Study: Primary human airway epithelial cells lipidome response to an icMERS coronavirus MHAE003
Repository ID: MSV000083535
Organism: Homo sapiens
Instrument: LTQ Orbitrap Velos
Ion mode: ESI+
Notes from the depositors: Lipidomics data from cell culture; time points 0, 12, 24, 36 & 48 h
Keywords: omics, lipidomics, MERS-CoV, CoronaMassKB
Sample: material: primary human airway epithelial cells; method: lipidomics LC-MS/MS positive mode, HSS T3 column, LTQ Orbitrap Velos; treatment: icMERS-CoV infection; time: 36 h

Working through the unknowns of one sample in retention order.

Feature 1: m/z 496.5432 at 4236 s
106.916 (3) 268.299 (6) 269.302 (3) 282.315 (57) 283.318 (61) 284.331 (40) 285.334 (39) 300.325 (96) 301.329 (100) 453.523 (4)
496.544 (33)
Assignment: Best ion formula, uncertain: C33H70NO+.

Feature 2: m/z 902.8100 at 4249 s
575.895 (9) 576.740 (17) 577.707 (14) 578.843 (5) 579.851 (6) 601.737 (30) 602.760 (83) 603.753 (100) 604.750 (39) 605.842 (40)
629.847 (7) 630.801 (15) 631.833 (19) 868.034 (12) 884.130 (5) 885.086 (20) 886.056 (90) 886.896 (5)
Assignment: Best ion formula, uncertain: C57H108NO6+. A better scan would help confirm this.

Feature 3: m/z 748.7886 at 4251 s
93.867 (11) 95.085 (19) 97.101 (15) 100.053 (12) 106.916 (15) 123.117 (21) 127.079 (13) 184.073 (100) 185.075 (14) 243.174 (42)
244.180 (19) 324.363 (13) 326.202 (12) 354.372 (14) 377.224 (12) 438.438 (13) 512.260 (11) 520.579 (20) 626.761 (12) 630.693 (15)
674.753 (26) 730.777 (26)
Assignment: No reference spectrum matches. No formula scored well. Mass differences fit H2O to 730.777. By mass alone: 123.117 C9H15+, 97.101 C7H13+, 95.085 C7H11+.

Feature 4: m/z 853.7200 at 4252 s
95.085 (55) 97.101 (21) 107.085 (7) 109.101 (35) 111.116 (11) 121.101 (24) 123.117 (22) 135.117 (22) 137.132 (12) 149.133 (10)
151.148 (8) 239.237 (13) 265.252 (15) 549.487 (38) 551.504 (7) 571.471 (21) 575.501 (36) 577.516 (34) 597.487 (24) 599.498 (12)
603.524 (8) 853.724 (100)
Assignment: Likely formula C53H98O6 ([M+Na]+, ion C53H98NaO6+). Likely class: Glycerolipids. A better scan would help confirm this.
Peak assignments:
  m/z 853.724 C53H98NaO6+ (precursor)
  m/z 599.498 C37H68NaO4+
  m/z 597.487 C37H66NaO4+
  m/z 265.252 C18H33O+
  m/z 239.237 C16H31O+
  m/z 151.148 C11H19+
  m/z 149.133 C11H17+
  m/z 137.132 C10H17+
  m/z 135.117 C10H15+
  m/z 123.117 C9H15+
  m/z 121.101 C9H13+
  m/z 111.116 C8H15+
  m/z 109.101 C8H13+
  m/z 107.085 C8H11+
  m/z 97.101 C7H13+
  m/z 95.085 C7H11+

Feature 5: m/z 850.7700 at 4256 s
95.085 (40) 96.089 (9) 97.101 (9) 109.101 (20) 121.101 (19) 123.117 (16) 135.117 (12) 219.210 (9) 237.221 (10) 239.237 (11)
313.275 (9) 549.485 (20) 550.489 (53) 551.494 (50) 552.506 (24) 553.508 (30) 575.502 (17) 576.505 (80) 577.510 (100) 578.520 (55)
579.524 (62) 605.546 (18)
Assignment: Best ion formula, uncertain: C53H102NO6+. The selected precursor is its M+2 isotope peak.

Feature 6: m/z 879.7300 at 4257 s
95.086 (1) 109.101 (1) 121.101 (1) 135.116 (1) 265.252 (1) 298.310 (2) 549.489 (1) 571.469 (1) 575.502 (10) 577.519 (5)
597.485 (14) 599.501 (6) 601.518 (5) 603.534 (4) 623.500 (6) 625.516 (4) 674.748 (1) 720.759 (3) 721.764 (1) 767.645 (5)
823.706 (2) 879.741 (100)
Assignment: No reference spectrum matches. No formula scored well. By mass alone: 135.116 C10H15+, 121.101 C9H13+, 109.101 C8H13+, 95.086 C7H11+.

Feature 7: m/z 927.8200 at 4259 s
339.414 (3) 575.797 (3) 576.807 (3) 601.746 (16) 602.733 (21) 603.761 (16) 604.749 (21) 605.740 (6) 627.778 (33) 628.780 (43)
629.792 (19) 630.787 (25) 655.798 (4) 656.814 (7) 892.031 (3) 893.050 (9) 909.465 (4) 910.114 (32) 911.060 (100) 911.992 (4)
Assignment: Best ion formula, uncertain: C59H108NO6+. The selected precursor is its M+1 isotope peak.

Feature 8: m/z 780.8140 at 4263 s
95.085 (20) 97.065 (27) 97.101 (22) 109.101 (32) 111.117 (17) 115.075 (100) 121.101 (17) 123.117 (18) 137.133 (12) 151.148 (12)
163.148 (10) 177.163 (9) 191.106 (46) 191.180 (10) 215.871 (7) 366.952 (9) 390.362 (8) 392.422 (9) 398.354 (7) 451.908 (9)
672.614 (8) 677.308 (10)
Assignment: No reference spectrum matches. No formula scored well. By mass alone: 163.148 C12H19+, 151.148 C11H19+, 137.133 C10H17+, 123.117 C9H15+, 121.101 C9H13+, 111.117 C8H15+, 109.101 C8H13+, 97.101 C7H13+, 95.085 C7H11+.
